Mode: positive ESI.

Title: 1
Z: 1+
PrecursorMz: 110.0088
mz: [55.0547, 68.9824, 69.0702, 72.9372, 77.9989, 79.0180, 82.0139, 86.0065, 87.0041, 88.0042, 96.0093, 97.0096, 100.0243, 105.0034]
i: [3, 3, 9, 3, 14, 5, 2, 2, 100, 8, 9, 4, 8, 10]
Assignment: Probably not a sample metabolite as such: magnesium adduct ion, MgC3H4NO2+. tR 139 s.

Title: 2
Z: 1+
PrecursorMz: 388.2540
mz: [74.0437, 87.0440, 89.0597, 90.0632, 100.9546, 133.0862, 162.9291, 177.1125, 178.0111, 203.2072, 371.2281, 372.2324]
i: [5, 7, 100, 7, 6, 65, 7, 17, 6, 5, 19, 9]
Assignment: [M+NH4]+ of C16H34O9, probably Octaethylene glycol, OCCOCCOCCOCCOCCOCCOCCOCCO. Likely class: Organooxygen compounds. tR 140 s.
Peaks:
87.0440 C4H7O2+
89.0597 C4H9O2+
133.0862 C6H13O3+
177.1125 C8H17O4+
371.2281 C16H35O9+
Structure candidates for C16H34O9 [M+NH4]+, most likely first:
Octaethylene glycol, OCCOCCOCCOCCOCCOCCOCCOCCO (0.88)
none of these (0.12)

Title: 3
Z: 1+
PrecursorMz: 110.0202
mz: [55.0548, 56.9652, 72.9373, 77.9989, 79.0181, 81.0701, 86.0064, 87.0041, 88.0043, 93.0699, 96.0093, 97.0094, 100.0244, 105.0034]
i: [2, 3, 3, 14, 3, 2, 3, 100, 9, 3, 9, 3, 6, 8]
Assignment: Probably not a sample metabolite as such: magnesium adduct ion, MgC2H4N3O+. A better scan would help confirm this. tR 148 s.

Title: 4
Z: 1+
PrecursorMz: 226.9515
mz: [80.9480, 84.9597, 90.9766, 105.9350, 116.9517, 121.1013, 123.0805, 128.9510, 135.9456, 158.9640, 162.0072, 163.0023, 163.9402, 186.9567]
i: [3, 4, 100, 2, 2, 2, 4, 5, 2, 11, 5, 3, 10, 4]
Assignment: Likely inorganic or metal-containing ion. tR 138 s.

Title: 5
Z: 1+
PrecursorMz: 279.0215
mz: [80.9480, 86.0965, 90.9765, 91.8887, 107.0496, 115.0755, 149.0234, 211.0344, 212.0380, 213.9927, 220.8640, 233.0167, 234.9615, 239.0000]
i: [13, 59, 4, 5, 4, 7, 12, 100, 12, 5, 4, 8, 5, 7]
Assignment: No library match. Formula: undetermined. tR 147 s.

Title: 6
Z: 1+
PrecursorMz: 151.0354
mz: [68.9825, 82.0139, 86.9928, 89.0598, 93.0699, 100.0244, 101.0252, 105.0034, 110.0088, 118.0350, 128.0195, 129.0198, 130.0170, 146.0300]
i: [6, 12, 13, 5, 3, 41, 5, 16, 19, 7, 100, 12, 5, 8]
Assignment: Probably not a sample metabolite as such: magnesium adduct ion, MgC5H7N2O2+. tR 141 s.

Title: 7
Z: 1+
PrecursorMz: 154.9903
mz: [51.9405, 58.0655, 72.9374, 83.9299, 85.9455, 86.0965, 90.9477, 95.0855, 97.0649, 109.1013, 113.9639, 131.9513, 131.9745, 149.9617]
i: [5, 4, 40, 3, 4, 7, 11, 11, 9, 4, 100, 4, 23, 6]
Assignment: Likely inorganic or metal-containing ion. tR 146 s.

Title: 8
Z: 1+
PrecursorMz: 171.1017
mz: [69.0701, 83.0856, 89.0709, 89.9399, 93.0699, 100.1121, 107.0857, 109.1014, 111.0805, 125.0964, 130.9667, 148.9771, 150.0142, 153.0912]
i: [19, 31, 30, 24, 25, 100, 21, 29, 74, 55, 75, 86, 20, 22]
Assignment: Ion C9H15O3+, likely [M+H]+ of C9H14O3; structure open. Much of the strong signal is not assigned to this ion. tR 144 s.

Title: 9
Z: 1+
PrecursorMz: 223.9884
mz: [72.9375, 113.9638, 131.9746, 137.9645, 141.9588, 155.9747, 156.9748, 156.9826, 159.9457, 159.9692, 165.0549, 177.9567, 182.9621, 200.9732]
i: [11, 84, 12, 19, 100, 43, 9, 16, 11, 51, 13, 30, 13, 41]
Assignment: Likely inorganic or metal-containing ion. tR 132 s.

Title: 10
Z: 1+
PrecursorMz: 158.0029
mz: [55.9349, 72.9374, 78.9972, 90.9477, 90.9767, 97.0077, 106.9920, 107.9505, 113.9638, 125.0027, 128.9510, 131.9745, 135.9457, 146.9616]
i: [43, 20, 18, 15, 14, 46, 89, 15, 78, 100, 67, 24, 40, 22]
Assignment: Probably not a sample metabolite as such: iron adduct ion, FeC5H10O2+. A better scan would help confirm this. tR 134 s.

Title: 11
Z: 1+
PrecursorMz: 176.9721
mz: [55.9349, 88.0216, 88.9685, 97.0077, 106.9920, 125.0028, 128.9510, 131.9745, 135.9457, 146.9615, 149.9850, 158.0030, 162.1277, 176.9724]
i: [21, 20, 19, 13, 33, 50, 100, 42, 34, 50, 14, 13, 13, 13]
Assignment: Likely inorganic or metal-containing ion. tR 132 s.

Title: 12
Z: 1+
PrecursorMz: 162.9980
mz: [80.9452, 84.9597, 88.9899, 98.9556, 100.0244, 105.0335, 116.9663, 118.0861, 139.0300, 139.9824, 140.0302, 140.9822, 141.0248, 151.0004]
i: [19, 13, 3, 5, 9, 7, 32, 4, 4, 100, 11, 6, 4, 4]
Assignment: Likely inorganic or metal-containing ion. tR 149 s.

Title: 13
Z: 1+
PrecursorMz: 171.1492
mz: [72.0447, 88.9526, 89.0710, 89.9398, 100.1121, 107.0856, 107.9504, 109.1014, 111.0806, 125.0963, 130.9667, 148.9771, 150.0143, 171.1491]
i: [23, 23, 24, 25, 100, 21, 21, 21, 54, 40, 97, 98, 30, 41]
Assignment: Ion C9H19N2O+, likely [M+H]+ of C9H18N2O; structure open. tR 134 s.
Peaks:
72.0447 C3H6NO+
89.0710 C3H9N2O+
100.1121 C6H14N+
107.0856 C8H11+
109.1014 C8H13+
111.0806 C7H11O+
125.0963 C8H13O+
171.1491 precursor

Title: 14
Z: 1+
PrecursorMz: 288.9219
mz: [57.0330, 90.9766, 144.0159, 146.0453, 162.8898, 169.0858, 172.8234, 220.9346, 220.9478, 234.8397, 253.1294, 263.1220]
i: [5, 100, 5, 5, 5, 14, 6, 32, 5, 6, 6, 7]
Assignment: Likely inorganic or metal-containing ion. A better scan would help confirm this. tR 149 s.

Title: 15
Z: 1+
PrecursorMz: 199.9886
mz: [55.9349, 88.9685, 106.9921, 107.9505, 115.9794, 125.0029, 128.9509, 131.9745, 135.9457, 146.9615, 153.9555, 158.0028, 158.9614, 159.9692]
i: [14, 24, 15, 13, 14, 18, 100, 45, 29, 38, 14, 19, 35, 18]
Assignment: Likely inorganic or metal-containing ion. tR 133 s.

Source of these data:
Source: Homo sapiens
Instrument: Q Exactive
Material: stool
Clinical group: schizophrenia
Method: positive mode, Q Exactive
Data set: Schizophrenia and aging study
